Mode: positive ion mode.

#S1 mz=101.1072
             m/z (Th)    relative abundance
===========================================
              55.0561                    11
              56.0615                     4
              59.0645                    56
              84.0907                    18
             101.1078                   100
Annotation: Best ion formula, uncertain: C5H13N2+. Possibly formed in the source. Retention 1.6 min.

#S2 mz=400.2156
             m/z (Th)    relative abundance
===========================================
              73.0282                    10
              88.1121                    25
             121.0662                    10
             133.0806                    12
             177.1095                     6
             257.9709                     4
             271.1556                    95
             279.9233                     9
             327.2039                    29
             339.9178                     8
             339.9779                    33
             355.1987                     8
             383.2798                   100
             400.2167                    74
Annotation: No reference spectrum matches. Formula: undetermined. By mass alone: 88.1121 C5H14N+, 73.0282 C3H5O2+. Retention 2.4 min.

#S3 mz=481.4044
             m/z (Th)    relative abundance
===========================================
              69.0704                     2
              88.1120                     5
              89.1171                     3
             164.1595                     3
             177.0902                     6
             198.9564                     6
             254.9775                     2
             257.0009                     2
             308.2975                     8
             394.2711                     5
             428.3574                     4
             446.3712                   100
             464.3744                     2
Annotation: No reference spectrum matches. Formula: undetermined. Precursor loses H2O + NH3 to 446.3712. By mass alone: 88.1120 C5H14N+. Retention 5.0 min.

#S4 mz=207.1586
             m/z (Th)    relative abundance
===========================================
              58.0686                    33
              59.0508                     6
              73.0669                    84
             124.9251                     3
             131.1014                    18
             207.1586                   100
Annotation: Likely formula C10H22O4 ([M+H]+, ion C10H23O4+). Retention 0.4 min.

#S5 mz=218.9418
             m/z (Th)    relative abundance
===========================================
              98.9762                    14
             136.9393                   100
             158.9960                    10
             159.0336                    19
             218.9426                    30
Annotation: Likely inorganic or metal-containing ion. Retention 0.4 min.

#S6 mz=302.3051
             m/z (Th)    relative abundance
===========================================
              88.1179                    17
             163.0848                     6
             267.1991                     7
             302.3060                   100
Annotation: Best ion formula, uncertain: C18H40NO2+. Retention 3.1 min.

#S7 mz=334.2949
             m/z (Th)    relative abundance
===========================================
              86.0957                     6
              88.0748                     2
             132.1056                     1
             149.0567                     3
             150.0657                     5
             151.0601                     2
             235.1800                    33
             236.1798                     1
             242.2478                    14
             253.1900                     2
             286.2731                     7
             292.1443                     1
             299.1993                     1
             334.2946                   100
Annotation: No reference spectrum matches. Formula: undetermined. By mass alone: 88.0748 C4H10NO+, 86.0957 C5H12N+. Retention 0.7 min.

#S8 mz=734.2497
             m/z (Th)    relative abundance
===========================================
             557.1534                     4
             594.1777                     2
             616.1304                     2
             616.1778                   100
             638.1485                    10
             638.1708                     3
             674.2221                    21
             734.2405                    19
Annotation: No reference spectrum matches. Tentative formulas, best first: C35H41N3NaO13+ (score 0.08, explains 100%). Retention 1.3 min.

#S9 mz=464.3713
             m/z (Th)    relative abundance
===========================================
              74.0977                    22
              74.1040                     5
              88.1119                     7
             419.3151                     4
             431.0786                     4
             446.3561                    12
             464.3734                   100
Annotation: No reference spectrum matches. Formula: undetermined. Precursor loses C2H7N to 419.3151. By mass alone: 88.1119 C5H14N+. Retention 4.7 min.

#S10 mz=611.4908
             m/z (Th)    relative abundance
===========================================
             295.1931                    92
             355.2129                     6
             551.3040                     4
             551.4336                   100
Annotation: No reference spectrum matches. Tentative formulas, best first: C42H63N2O+ (score 0.24, explains 78%). Retention 2.3 min.

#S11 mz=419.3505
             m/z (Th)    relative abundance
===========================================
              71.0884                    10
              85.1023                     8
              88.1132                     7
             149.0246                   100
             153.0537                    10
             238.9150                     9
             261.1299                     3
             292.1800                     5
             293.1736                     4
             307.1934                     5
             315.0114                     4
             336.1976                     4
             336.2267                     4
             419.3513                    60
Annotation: Likely formula C27H46O3 ([M+H]+, ion C27H47O3+). Retention 5.2 min.

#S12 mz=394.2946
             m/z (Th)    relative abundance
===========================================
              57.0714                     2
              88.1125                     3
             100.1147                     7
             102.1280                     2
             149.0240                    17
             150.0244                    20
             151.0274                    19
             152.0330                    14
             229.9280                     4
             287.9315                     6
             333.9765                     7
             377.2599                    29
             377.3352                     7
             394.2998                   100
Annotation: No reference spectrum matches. Formula: undetermined. By mass alone: 102.1280 C6H16N+, 88.1125 C5H14N+. Retention 3.5 min.

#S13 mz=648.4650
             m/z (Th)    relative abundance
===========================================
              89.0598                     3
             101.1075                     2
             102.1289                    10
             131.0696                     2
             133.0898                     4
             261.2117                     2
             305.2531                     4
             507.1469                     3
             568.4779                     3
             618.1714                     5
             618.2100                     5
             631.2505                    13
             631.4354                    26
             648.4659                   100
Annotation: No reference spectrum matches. Formula: undetermined. By mass alone: 101.1075 C5H13N2+, 89.0598 C4H9O2+. Retention 1.5 min.

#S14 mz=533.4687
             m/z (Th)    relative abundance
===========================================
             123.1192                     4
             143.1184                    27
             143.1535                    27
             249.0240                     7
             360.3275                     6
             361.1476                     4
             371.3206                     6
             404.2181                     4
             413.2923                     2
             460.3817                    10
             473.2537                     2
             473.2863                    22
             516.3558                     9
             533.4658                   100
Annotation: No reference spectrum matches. Formula: undetermined. By mass alone: 143.1535 C8H19N2+, 143.1184 C7H15N2O+. Retention 4.3 min.

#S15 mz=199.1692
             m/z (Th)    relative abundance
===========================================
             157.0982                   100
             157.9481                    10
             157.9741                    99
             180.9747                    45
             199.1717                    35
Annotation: Best ion formula, uncertain: C12H23O2+. Much of the strong signal is not assigned to this ion. Retention 1.6 min.

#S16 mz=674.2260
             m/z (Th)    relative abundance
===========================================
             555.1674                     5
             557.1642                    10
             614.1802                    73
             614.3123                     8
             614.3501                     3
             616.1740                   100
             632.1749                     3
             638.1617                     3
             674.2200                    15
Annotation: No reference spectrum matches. Formula: undetermined. Retention 1.8 min.

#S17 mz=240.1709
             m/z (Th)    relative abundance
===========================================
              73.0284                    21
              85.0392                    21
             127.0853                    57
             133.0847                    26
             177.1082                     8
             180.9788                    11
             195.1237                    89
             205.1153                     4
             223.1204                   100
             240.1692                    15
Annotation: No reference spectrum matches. Formula: undetermined. By mass alone: 85.0392 C3H5N2O+, 73.0284 C3H5O2+. Retention 1.5 min.

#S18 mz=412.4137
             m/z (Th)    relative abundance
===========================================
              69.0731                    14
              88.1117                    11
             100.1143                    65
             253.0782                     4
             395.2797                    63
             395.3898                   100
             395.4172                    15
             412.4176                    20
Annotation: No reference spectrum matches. Formula: undetermined. Precursor loses NH3 to 395.3898. By mass alone: 88.1117 C5H14N+. Retention 3.8 min.

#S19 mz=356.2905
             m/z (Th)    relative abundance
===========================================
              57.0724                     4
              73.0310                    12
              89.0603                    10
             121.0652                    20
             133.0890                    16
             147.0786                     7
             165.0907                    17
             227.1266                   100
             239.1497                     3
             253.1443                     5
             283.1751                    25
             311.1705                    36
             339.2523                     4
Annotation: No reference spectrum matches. Formula: undetermined. By mass alone: 121.0652 C8H9O+, 89.0603 C4H9O2+. Retention 2.8 min.

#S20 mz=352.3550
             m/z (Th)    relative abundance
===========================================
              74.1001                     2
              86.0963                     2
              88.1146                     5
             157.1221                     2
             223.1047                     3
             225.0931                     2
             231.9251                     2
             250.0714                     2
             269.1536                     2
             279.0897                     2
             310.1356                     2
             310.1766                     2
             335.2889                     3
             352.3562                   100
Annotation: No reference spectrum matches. Formula: undetermined. By mass alone: 86.0963 C5H12N+. Retention 5.0 min.

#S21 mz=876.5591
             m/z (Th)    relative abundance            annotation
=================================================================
             313.2694                     8
             413.2686                     5
             577.5149                     9
             577.5349                     5
             599.4967                   100
             603.5366                    21           C39H71O4+
             859.5162                     5
             859.5441                     5
             876.5594                    11 C45H83NO13P+ precursor
Annotation: Tentatively the lipid PI 36:4 (C45H79O13P, [M+NH4]+). Retention 5.2 min.

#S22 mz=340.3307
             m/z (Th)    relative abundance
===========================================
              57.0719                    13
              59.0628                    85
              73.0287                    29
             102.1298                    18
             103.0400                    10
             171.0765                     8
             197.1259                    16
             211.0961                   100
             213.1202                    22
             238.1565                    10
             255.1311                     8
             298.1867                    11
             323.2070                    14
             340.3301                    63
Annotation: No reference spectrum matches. Formula: undetermined. By mass alone: 73.0287 C3H5O2+. Retention 2.7 min.

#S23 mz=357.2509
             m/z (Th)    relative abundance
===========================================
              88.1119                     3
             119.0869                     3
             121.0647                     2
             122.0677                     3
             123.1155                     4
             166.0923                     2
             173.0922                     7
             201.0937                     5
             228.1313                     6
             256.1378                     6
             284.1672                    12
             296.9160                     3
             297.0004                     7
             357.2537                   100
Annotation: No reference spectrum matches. Formula: undetermined. By mass alone: 173.0922 C7H13N2O3+, 88.1119 C5H14N+. Retention 0.5 min.

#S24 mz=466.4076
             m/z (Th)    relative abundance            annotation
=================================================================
              88.1140                     6
             100.1092                     7
             133.0870                     7
             177.1038                     5
             223.1091                     5
             239.1467                     4
             405.2261                    15
             406.2318                    34
             406.2838                     7
             408.2035                    17
             449.2073                     8
             449.3842                   100 C25H53O6+ (NH3 lost)
             466.4096                    93 C25H56NO6+ precursor
Annotation: Best ion formula, uncertain: C25H56NO6+. This scan alone may not settle the call. Retention 3.0 min.
Structure candidates for C25H52O6 [M+NH4]+, most likely first: CCCCCCCCCCCCCCCOCCOCCOCCOCCOCCO: 0.20; none of these: 0.80

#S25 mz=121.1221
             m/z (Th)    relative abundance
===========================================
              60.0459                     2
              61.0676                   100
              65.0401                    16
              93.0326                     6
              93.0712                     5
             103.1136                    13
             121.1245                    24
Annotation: Best ion formula, uncertain: C6H17O2+. Much of the strong signal is not assigned to this ion. Retention 3.5 min.

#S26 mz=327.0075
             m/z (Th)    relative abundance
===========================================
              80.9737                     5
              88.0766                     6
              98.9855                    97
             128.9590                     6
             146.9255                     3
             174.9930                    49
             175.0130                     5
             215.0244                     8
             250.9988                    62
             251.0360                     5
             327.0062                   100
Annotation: Best ion formula, uncertain: C9H19Cl3O4P+. This scan alone may not settle the call. Retention 2.9 min.

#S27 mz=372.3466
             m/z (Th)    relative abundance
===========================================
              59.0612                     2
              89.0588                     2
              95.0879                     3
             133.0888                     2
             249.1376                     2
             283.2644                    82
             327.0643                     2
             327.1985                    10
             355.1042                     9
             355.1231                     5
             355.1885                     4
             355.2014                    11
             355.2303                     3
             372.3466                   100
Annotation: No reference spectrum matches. Tentative formulas, best first: C22H46NO3+ (score 0.19, explains 29%). Retention 2.2 min.

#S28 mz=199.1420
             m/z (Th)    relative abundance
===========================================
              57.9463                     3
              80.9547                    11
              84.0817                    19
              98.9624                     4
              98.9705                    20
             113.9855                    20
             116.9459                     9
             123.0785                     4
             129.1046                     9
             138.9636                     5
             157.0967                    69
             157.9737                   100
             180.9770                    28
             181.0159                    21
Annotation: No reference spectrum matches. Formula: undetermined. Precursor loses C3H6 to 157.0967. Retention 0.1 min.

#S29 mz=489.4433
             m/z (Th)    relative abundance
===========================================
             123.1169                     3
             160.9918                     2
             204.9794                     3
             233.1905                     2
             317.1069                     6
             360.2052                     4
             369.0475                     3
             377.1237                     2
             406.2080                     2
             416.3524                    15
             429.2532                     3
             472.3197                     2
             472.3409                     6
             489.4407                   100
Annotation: Best ion formula, uncertain: C31H57N2O2+. Retention 4.2 min.

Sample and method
Study design: Study of how chronic exercise training and an acute exercise session affect metabolic risk factors and adipose tissue in overweight adults. Adipose tissue was sampled before and one hour after a 1 h exercise session. Pooled plasma, lipid standards and experiment pools serve as controls.
Sample metadata: method: QTOF positive mode; run type: pooled QC
Title: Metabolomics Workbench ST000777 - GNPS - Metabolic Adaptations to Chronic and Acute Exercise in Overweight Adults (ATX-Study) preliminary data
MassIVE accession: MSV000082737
